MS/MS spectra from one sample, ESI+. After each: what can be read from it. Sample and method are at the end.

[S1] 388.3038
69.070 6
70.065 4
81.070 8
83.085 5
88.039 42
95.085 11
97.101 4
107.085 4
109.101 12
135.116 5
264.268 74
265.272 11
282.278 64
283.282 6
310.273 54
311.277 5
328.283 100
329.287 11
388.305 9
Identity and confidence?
Ion C21H42NO5+, likely [M+H]+ of C21H41NO5; structure open. RT = 5.6 min.
Fragment ions: 388.305 C21H42NO5+ (precursor); 328.283 C19H38NO3+ loss of C2H4O2; 310.273 C19H36NO2+ loss of C2H6O3; 282.278 C18H36NO+; 264.268 C18H34N+; 135.116 C10H15+; 109.101 C8H13+; 107.085 C8H11+; 97.101 C7H13+; 95.085 C7H11+; 88.039 C3H6NO2+; 83.085 C6H11+; 81.070 C6H9+; 70.065 C4H8N+; 69.070 C5H9+

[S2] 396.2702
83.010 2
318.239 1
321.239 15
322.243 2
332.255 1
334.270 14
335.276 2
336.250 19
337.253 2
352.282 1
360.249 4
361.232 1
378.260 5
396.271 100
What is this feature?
Tentative composition C20H39NNaO5+. RT = 5.5 min.
Fragment ions: 396.271 C20H39NNaO5+ (precursor); 378.260 C20H37NNaO4+ loss of H2O; 352.282 C19H39NNaO3+ loss of CO2; 336.250 C18H35NNaO3+ loss of C2H4O2; 334.270 C19H37NNaO2+ loss of CH2O3; 332.255 C19H35NNaO2+ loss of CH2O2 + H2O; 321.239 C18H34NaO3+ loss of C2H5NO2; 318.239 C18H33NNaO2+ loss of C2H6O3; 83.010 C2H4NaO2+

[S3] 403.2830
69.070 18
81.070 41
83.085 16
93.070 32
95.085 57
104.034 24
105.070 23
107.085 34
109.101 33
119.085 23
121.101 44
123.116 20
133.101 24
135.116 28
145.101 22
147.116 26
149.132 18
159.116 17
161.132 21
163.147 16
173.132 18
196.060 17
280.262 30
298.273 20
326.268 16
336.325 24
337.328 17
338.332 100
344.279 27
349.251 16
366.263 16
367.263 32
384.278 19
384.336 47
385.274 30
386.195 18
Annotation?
Composition C25H39O4+; not identified further. RT = 5.6 min.
Fragment ions: 367.263 C25H35O2+ loss of 2 H2O; 349.251 C25H33O+ loss of 3 H2O; 173.132 C13H17+; 163.147 C12H19+; 161.132 C12H17+; 159.116 C12H15+; 149.132 C11H17+; 147.116 C11H15+; 145.101 C11H13+; 135.116 C10H15+; 133.101 C10H13+; 123.116 C9H15+; 119.085 C9H11+; 109.101 C8H13+; 107.085 C8H11+; 105.070 C8H9+; 95.085 C7H11+; 93.070 C7H9+; 83.085 C6H11+; 81.070 C6H9+; 69.070 C5H9+
Structure candidates for C25H38O4 [M+H]+, most likely first: terpestacin, CC1=CCC2(C)C(=O)C(O)=C(C(C)CO)C2CC=C(C)C(O)CCC(C)=CCC1, p=19%; not listed, p=81%

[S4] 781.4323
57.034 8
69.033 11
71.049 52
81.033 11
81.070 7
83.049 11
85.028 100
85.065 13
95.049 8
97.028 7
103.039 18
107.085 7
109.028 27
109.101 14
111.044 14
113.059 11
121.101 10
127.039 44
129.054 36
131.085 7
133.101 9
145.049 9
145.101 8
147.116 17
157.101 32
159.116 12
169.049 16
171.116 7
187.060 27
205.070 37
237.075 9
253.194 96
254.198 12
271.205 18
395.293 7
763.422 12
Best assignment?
Ion C41H65O14+, likely [M+H]+ of C41H64O14; structure open. Class: Steroids and steroid derivatives. RT = 5.6 min.
Fragment ions: 763.422 C41H63O13+ loss of H2O; 395.293 C27H39O2+; 271.205 C19H27O+; 253.194 C19H25+; 237.075 C12H13O5+; 205.070 C8H13O6+; 187.060 C8H11O5+; 171.116 C13H15+; 169.049 C8H9O4+; 159.116 C12H15+; 157.101 C12H13+; 147.116 C11H15+; 145.101 C11H13+; 145.049 C6H9O4+; 133.101 C10H13+; 131.085 C10H11+; 129.054 C6H9O3+; 127.039 C6H7O3+; 113.059 C6H9O2+; 111.044 C6H7O2+; 109.101 C8H13+; 109.028 C6H5O2+; 107.085 C8H11+; 103.039 C4H7O3+; 97.028 C5H5O2+; 95.049 C6H7O+; 85.065 C5H9O+; 85.028 C4H5O2+; 83.049 C5H7O+; 81.070 C6H9+; 81.033 C5H5O+; 71.049 C4H7O+; 69.033 C4H5O+; 57.034 C3H5O+

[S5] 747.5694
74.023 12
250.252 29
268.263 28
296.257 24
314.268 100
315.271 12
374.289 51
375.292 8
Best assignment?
Tentative composition C40H79N2O10+. This ion alone may not settle the call. RT = 5.5 min.
Fragment ions: 374.289 C20H40NO5+; 314.268 C18H36NO3+; 296.257 C18H34NO2+; 268.263 C17H34NO+; 250.252 C17H32N+; 74.023 C2H4NO2+

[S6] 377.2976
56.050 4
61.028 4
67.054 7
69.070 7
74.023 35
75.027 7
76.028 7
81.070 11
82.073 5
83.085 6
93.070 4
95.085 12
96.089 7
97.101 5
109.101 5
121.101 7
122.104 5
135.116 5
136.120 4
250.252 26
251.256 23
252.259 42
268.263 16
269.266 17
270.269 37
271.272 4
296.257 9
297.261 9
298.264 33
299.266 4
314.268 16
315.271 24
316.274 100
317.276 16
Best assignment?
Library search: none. Formula: undetermined. Low-mass fragments fit 95.085 C7H11+, 83.085 C6H11+, 81.070 C6H9+, 74.023 C2H4NO2+, 69.070 C5H9+, 67.054 C5H7+. RT = 5.5 min

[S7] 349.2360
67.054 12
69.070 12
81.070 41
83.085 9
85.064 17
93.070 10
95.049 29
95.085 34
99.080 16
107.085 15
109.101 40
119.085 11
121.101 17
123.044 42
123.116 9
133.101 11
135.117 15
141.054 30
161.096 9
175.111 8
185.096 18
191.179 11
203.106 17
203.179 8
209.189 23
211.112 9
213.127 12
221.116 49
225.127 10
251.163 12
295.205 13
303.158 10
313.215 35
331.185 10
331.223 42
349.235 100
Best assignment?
Ion C21H33O4+, likely [M+H]+ of C21H32O4; structure open. RT = 5.6 min.
Fragment ions: 349.235 C21H33O4+ (precursor); 313.215 C21H29O2+ loss of 2 H2O; 295.205 C21H27O+ loss of 3 H2O; 251.163 C15H23O3+ loss of C6H10O; 221.116 C13H17O3+; 209.189 C14H25O+; 203.179 C15H23+; 203.106 C13H15O2+; 191.179 C14H23+; 185.096 C13H13O+; 175.111 C12H15O+; 161.096 C11H13O+; 141.054 C7H9O3+; 135.117 C10H15+; 133.101 C10H13+; 123.116 C9H15+; 123.044 C7H7O2+; 119.085 C9H11+; 109.101 C8H13+; 107.085 C8H11+; 99.080 C6H11O+; 95.085 C7H11+; 95.049 C6H7O+; 93.070 C7H9+; 85.064 C5H9O+; 83.085 C6H11+; 81.070 C6H9+; 69.070 C5H9+; 67.054 C5H7+

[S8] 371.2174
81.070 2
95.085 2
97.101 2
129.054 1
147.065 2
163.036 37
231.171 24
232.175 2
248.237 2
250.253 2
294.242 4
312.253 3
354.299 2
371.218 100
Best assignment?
Ion C21H32NaO4+, likely [M+Na]+ of C21H32O4; structure open. RT = 5.5 min.
Fragment ions: 371.218 C21H32NaO4+ (precursor); 231.171 C14H24NaO+; 163.036 C7H8NaO3+; 147.065 C6H11O4+; 129.054 C6H9O3+; 97.101 C7H13+; 95.085 C7H11+; 81.070 C6H9+
Structure candidates for C21H32O4 [M+Na]+, most likely first: ACTG toxin B, CC(C)=CCC=C(C)C1CCC(C)(O)C1CC1=C(O)CCC(O)C1=O, p=6%; CC(C)=CCCC(C)C1(O)CCC2(C)OC3=C(CC21)C(=O)C(O)CC3, p=6%; Tricycloalternarene I, CC(C)=CCCC(C)(O)C1CCC2(C)OC3=C(CC12)C(=O)C(O)CC3, p=4%; not listed, p=84%

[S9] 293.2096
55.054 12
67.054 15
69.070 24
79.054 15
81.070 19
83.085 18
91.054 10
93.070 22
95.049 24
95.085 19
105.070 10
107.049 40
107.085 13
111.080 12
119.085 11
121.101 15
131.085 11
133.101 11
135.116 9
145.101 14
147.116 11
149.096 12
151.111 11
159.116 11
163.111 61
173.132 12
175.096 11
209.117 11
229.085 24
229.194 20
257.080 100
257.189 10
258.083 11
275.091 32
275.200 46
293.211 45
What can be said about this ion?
Composition C18H29O3+; not identified further. RT = 5.6 min.
Fragment ions: 293.211 C18H29O3+ (precursor); 275.200 C18H27O2+ loss of H2O; 257.189 C18H25O+ loss of 2 H2O; 229.194 C17H25+ loss of CH2O2 + H2O; 209.117 C12H17O3+ loss of C6H12; 173.132 C13H17+; 163.111 C11H15O+; 159.116 C12H15+; 151.111 C10H15O+; 149.096 C10H13O+; 147.116 C11H15+; 145.101 C11H13+; 135.116 C10H15+; 133.101 C10H13+; 131.085 C10H11+; 119.085 C9H11+; 111.080 C7H11O+; 107.085 C8H11+; 107.049 C7H7O+; 105.070 C8H9+; 95.085 C7H11+; 95.049 C6H7O+; 93.070 C7H9+; 91.054 C7H7+; 83.085 C6H11+; 81.070 C6H9+; 79.054 C6H7+; 69.070 C5H9+; 67.054 C5H7+; 55.054 C4H7+

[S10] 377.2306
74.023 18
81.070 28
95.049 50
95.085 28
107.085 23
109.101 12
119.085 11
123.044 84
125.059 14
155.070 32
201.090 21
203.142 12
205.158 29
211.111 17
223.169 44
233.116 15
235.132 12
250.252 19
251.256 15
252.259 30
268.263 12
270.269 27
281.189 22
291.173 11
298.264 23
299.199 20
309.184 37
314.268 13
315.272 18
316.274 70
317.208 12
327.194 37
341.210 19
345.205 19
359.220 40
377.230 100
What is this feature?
Ion C22H33O5+, likely [M+H]+ of C22H32O5; structure open. RT = 5.7 min.
Fragment ions: 377.230 C22H33O5+ (precursor); 359.220 C22H31O4+ loss of H2O; 345.205 C21H29O4+ loss of CH4O; 341.210 C22H29O3+ loss of 2 H2O; 327.194 C21H27O3+ loss of CH6O2; 309.184 C21H25O2+ loss of CH8O3; 299.199 C20H27O2+ loss of C2H6O3; 291.173 C21H23O+ loss of CH10O4; 281.189 C20H25O+ loss of C2H8O4; 235.132 C14H19O3+; 233.116 C14H17O3+; 223.169 C14H23O2+; 205.158 C14H21O+; 203.142 C14H19O+; 201.090 C13H13O2+; 155.070 C8H11O3+; 125.059 C7H9O2+; 123.044 C7H7O2+; 119.085 C9H11+; 109.101 C8H13+; 107.085 C8H11+; 95.085 C7H11+; 95.049 C6H7O+; 81.070 C6H9+

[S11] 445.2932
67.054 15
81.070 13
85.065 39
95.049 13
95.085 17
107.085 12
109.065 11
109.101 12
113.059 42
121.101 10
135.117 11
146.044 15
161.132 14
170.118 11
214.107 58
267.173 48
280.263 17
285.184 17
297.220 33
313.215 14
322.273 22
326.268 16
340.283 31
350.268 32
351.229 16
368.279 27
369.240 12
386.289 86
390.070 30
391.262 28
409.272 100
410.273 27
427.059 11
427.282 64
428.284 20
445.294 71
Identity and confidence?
Ion C27H41O5+, likely [M+H]+ of C27H40O5; structure open. This scan alone may not settle the call. RT = 5.6 min.
Fragment ions: 445.294 C27H41O5+ (precursor); 427.282 C27H39O4+ loss of H2O; 409.272 C27H37O3+ loss of 2 H2O; 391.262 C27H35O2+ loss of 3 H2O; 313.215 C21H29O2+; 297.220 C21H29O+; 285.184 C19H25O2+; 267.173 C19H23O+; 161.132 C12H17+; 135.117 C10H15+; 113.059 C6H9O2+; 109.101 C8H13+; 109.065 C7H9O+; 107.085 C8H11+; 95.085 C7H11+; 95.049 C6H7O+; 85.065 C5H9O+; 81.070 C6H9+; 67.054 C5H7+

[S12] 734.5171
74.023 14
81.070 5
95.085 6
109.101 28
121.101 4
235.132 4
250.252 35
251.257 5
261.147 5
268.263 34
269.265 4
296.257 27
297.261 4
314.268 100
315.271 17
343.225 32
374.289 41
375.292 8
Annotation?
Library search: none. Candidate ion formulas, none certain: C42H72NO9+ (score 0.74, explains 86%). If right, neutral C42H71NO9, [M+H]+. Assuming C42H72NO9+: fragment formulas: 374.289 C20H40NO5+, 343.225 C22H31O3+, 314.268 C18H36NO3+, 296.257 C18H34NO2+, 268.263 C17H34NO+, 261.147 C16H21O3+, 250.252 C17H32N+, 235.132 C14H19O3+, 109.101 C8H13+, 95.085 C7H11+, 81.070 C6H9+, 74.023 C2H4NO2+. RT = 5.6 min

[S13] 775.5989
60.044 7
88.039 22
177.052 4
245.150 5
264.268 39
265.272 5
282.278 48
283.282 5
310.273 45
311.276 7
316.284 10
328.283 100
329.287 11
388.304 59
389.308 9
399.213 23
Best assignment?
The ion at 388.304 would be the monomer if this is a proton-bound dimer. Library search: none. Formula: undetermined. Low-mass fragments fit 88.039 C3H6NO2+, 60.044 C2H6NO+. RT = 5.7 min

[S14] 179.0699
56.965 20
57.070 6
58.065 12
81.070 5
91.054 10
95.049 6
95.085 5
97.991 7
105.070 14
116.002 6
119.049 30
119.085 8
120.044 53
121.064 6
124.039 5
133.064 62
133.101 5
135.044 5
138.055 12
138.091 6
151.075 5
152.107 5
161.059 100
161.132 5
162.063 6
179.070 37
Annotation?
Ion C10H11O3+, likely [M+H]+ of C10H10O3; structure open. RT = 5.7 min.
Fragment ions: 179.070 C10H11O3+ (precursor); 161.059 C10H9O2+ loss of H2O; 151.075 C9H11O2+ loss of CO; 135.044 C8H7O2+ loss of C2H4O; 133.064 C9H9O+ loss of CH2O2; 121.064 C8H9O+ loss of C2H2O2; 119.049 C8H7O+ loss of C2H4O2; 105.070 C8H9+ loss of C2H2O3; 95.085 C7H11+ loss of C3O3; 95.049 C6H7O+ loss of C4H4O2; 91.054 C7H7+ loss of C3H4O3; 81.070 C6H9+ loss of C4H2O3

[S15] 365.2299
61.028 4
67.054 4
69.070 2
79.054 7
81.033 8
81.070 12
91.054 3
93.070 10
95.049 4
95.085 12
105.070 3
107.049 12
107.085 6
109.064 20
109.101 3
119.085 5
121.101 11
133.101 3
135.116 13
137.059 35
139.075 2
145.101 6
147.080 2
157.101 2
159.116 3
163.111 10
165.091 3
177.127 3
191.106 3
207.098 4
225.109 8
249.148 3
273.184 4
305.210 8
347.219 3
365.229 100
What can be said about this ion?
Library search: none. Candidate ion formulas, none certain: C21H33O5+ (score 0.75, explains 95%). Assuming C21H33O5+: fragments: 305.210 C19H29O3+, 273.184 C18H25O2+, 249.148 C15H21O3+, 191.106 C12H15O2+, 177.127 C12H17O+, 165.091 C10H13O2+, 163.111 C11H15O+, 159.116 C12H15+, 157.101 C12H13+, 147.080 C10H11O+, 145.101 C11H13+, 139.075 C8H11O2+, 137.059 C8H9O2+, 135.116 C10H15+, 133.101 C10H13+, 119.085 C9H11+, 109.101 C8H13+, 109.064 C7H9O+, 107.085 C8H11+, 107.049 C7H7O+, 105.070 C8H9+, 95.085 C7H11+, 95.049 C6H7O+, 93.070 C7H9+, 91.054 C7H7+, 81.070 C6H9+, 81.033 C5H5O+, 79.054 C6H7+, 69.070 C5H9+, 67.054 C5H7+, 61.028 C2H5O2+. Mass differences fit C2H4O2 to 305.210. RT = 5.7 min

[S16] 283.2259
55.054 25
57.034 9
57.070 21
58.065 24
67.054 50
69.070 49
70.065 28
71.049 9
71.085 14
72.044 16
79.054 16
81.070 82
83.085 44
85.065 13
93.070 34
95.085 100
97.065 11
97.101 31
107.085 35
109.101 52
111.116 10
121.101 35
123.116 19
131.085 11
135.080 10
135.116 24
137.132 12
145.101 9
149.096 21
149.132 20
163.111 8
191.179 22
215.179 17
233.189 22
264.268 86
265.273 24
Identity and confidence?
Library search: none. Formula: undetermined. Low-mass fragments fit 149.132 C11H17+, 137.132 C10H17+, 135.116 C10H15+, 123.116 C9H15+, 111.116 C8H15+, 109.101 C8H13+, 107.085 C8H11+, 97.101 C7H13+, 97.065 C6H9O+, 95.085 C7H11+, 93.070 C7H9+, 85.065 C5H9O+, 83.085 C6H11+, 81.070 C6H9+, 79.054 C6H7+, 72.044 C3H6NO+, 71.085 C5H11+, 71.049 C4H7O+, 70.065 C4H8N+, 69.070 C5H9+, 67.054 C5H7+, 58.065 C3H8N+, 57.070 C4H9+, 57.034 C3H5O+, 55.054 C4H7+. RT = 5.7 min

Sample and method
Organism or sample type: Alternaria
Acquired on: Q Exactive
Method: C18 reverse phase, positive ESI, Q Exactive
Material: fungal culture extract
Time: 3 weeks
Extract: ethyl acetate
Project: Chemical and Genetic Fungal Diversity
Repository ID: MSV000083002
